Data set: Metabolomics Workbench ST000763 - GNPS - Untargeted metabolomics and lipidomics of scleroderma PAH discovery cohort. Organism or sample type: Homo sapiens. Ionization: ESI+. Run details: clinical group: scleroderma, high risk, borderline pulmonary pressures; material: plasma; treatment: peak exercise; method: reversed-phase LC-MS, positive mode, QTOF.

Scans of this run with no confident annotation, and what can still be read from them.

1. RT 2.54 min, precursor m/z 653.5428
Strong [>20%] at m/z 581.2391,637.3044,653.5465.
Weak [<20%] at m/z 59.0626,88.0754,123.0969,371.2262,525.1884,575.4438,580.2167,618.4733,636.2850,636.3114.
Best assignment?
Best ion formula, uncertain: C38H73N2O6+. This ion alone may not settle the call.

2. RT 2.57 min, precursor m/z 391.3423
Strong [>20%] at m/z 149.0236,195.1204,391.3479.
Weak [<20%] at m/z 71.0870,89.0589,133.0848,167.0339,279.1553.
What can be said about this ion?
The ion is C22H47O5+. This scan alone may not settle the call.

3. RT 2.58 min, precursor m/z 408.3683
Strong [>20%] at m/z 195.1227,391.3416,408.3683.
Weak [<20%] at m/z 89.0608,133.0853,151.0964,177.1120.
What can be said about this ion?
[M+NH4]+ of C22H46O5; a weak lead is 2-[2-[2-(2-tetradecoxyethoxy)ethoxy]ethoxy]ethanol, CCCCCCCCCCCCCCOCCOCCOCCOCCO or something close to it. Class: Organooxygen compounds.
Assigned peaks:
408.3683 C22H50NO5+ precursor
391.3416 C22H47O5+ loss of NH3
195.1227 C8H19O5+
Possible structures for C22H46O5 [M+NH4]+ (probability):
2-[2-[2-(2-tetradecoxyethoxy)ethoxy]ethoxy]ethanol, CCCCCCCCCCCCCCOCCOCCOCCOCCO (0.51)
something else (0.49)

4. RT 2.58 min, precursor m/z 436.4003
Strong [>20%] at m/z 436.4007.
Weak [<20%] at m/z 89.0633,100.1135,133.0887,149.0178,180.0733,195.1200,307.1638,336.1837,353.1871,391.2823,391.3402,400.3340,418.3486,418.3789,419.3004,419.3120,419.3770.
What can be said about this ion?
Best ion formula, uncertain: C24H54NO5+.

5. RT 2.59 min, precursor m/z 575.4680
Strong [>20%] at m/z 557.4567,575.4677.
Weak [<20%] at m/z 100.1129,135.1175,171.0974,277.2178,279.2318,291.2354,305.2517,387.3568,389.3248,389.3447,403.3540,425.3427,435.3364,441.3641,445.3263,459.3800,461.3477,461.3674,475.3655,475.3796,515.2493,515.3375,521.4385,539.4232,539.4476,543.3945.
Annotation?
Best ion formula, uncertain: C36H63O5+. This scan alone may not settle the call.
Assigned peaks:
575.4677 C36H63O5+ precursor
557.4567 C36H61O4+ loss of H2O
539.4476 C36H59O3+ loss of 2 H2O
521.4385 C36H57O2+ loss of 3 H2O
475.3796 C30H51O4+ loss of C6H12O
389.3248 C22H45O5+ loss of C14H18
279.2318 C18H31O2+
277.2178 C18H29O2+

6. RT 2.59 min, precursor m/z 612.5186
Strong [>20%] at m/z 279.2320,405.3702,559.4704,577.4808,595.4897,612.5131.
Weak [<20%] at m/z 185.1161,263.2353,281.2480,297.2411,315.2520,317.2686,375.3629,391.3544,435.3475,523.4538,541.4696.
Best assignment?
Ion C36H70NO6+, likely [M+NH4]+ of C36H66O6; structure open.
Assigned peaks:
577.4808 C36H65O5+ loss of H2O + NH3
559.4704 C36H63O4+ loss of 2 H2O + NH3
375.3629 C26H47O+
317.2686 C18H37O4+
315.2520 C18H35O4+
279.2320 C18H31O2+

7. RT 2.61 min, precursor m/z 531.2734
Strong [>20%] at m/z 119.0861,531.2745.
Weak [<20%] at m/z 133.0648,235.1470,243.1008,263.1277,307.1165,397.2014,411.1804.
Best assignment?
Best ion formula, uncertain: C33H39O6+. This ion alone may not settle the call.
Assigned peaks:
531.2745 C33H39O6+ precursor
411.1804 C24H27O6+ loss of C9H12
397.2014 C24H29O5+ loss of C9H10O
307.1165 C16H19O6+
263.1277 C15H19O4+
243.1008 C15H15O3+
133.0648 C9H9O+
119.0861 C9H11+

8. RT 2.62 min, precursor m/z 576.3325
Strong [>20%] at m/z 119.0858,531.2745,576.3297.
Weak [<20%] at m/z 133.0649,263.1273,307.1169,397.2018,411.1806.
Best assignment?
Tentative formulas, best first: C35H46NO6+ 0.16. Mass differences fit C2H7N to 531.2745. By mass alone: 119.0858 C9H11+.

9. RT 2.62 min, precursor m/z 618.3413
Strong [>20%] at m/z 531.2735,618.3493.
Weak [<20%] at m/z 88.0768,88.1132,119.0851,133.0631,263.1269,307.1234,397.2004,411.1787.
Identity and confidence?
Tentative formulas, best first: C30H53NO10P+ 0.15. By mass alone: 119.0851 C9H11+, 88.1132 C5H14N+, 88.0768 C4H10NO+.

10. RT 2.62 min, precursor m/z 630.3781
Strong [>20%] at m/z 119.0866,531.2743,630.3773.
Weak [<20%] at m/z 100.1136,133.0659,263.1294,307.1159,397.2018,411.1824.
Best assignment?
Tentative formulas, best first: C39H52NO6+ 0.30. By mass alone: 119.0866 C9H11+.

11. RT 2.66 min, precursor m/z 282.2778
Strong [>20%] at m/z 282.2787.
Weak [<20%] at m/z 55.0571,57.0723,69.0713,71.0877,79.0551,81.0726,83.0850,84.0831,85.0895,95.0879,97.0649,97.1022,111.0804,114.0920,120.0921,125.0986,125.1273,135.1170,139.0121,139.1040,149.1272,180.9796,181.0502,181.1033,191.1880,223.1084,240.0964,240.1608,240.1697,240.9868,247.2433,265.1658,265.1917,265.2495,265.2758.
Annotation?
Ion C18H36NO+, likely [M+H]+ of C18H35NO; structure open.

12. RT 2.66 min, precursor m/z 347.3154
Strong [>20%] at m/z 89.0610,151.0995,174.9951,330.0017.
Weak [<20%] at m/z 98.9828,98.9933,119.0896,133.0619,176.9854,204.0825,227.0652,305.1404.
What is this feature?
The ion is C20H43O4+. This ion alone may not settle the call.

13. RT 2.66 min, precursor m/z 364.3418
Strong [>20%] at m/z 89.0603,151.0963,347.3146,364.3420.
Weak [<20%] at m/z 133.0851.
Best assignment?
Likely 2-[2-(2-tetradecoxyethoxy)ethoxy]ethanol, CCCCCCCCCCCCCCOCCOCCOCCO or a close isomer (C20H42O4, [M+NH4]+). Class: Organooxygen compounds.
Assigned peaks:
364.3420 C20H46NO4+ precursor
347.3146 C20H43O4+ loss of NH3
151.0963 C6H15O4+
Possible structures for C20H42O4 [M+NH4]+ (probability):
2-[2-(2-tetradecoxyethoxy)ethoxy]ethanol, CCCCCCCCCCCCCCOCCOCCOCCO (0.72)
something else (0.28)

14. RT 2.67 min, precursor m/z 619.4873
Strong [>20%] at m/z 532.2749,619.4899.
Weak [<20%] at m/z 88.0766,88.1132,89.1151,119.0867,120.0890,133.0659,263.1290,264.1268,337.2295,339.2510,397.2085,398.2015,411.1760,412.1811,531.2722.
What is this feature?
Best ion formula, uncertain: C36H68NaO6+. This ion alone may not settle the call.

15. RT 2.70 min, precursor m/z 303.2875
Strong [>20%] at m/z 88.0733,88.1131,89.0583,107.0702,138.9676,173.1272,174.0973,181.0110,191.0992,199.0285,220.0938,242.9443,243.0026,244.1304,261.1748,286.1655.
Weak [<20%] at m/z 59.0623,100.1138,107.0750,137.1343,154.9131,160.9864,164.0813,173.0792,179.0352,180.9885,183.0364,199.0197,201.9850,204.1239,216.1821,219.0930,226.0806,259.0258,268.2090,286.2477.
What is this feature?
By mass alone: 107.0702 C4H11O3+, 88.1131 C5H14N+.

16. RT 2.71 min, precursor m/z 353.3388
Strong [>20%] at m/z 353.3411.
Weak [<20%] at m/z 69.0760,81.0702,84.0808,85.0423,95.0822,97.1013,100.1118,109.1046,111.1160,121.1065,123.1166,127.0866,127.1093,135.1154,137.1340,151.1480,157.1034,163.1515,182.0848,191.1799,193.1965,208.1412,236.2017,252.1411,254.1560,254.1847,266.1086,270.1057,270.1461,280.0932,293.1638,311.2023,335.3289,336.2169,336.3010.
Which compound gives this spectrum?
Mass differences fit H2O to 335.3289. By mass alone: 151.1480 C11H19+, 123.1166 C9H15+, 111.1160 C8H15+, 100.1118 C6H14N+, 97.1013 C7H13+, 84.0808 C5H10N+, 81.0702 C6H9+. Often a marker: 84.0808 (lysine or pipecolate immonium); isomers are possible.
